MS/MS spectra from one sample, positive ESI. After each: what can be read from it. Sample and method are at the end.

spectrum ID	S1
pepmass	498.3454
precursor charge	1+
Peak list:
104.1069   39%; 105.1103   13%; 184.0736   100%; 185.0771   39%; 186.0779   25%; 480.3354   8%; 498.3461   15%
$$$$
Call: Best ion formula, uncertain: C24H51NO7P+. Likely class: Glycerophospholipids. The selected precursor is its M+2 isotope peak. (p = 0.89). Observed at 453 s.

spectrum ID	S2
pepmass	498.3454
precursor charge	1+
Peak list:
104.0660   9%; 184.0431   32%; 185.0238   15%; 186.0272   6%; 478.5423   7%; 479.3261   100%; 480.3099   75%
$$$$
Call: Best ion formula, uncertain: C24H51NO7P+. The selected precursor is its M+2 isotope peak. Observed at 453 s.

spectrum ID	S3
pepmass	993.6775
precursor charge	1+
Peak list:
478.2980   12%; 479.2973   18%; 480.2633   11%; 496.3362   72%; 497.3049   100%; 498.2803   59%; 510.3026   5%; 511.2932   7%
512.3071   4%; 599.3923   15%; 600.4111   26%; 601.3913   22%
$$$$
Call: Best ion formula, uncertain: C48H101N2O14P2+. The selected precursor is its M+2 isotope peak. (p = 0.78). Observed at 455 s.

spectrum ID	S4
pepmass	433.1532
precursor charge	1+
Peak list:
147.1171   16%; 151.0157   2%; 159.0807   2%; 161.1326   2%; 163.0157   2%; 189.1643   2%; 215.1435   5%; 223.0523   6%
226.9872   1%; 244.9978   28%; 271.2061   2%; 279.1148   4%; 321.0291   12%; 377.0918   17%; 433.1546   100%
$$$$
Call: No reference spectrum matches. Tentative formulas, best first: C19H31O7P2+, score 0.30. Precursor loses C4H8 to 377.0918. Low-mass fragments fit 161.1326 C12H17+, 147.1171 C11H15+. Observed at 457 s.

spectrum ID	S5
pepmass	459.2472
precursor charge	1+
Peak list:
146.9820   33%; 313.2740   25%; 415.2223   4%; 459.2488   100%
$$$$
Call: [M+Na]+ of C21H41O7P; a weak lead is C=COP(=O)(O)OCC(O)COC(=O)CCCCCCCCCCCCCCC or something close to it. (p = 0.51). Observed at 457 s.
Peak formulas, by exact mass: 146.9820: C2H5NaO4P+; 313.2740: C19H37O3+ (loss of C2H4NaO4P); 415.2223: C19H37NaO6P+ (loss of C2H4O); 459.2488: C21H41NaO7P+ precursor
Chance of each structure for C21H41O7P [M+Na]+: C=COP(=O)(O)OCC(O)COC(=O)CCCCCCCCCCCCCCC, p=25%; CCCCCCCCCCCCCCCC(=O)OCC(O)COP1(=O)OCCO1 (in silico), p=10%; something else, p=65%

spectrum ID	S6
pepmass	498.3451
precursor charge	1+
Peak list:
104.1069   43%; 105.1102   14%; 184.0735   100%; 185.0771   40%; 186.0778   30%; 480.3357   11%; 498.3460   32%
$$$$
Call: Best ion formula, uncertain: C24H51NO7P+. The selected precursor is its M+2 isotope peak. (p = 0.63). Observed at 462 s.

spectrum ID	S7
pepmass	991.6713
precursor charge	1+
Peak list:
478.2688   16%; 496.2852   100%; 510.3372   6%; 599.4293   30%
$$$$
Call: The ion is C48H101N2O14P2+. This scan alone may not settle the call. (p = 0.97). Observed at 463 s.
Peak formulas, by exact mass: 478.2688: C19H46NO8P2+; 496.2852: C33H38NO3+; 510.3372: C35H44NO2+; 599.4293: C30H64O9P+

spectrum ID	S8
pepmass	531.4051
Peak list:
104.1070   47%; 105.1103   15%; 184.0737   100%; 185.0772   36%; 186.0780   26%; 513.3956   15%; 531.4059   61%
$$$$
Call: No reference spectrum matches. No formula scored well. Precursor loses H2O to 513.3956. Low-mass fragments fit 104.1070 C5H14NO+. Observed at 465 s.

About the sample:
Organism or sample type: Homo sapiens
MS platform: LTQ Velos ETD
Sample metadata: method: LC-MS/MS lipidomics positive mode; clinical group: undiagnosed disease network participant (proband or relative); material: blood plasma
Project: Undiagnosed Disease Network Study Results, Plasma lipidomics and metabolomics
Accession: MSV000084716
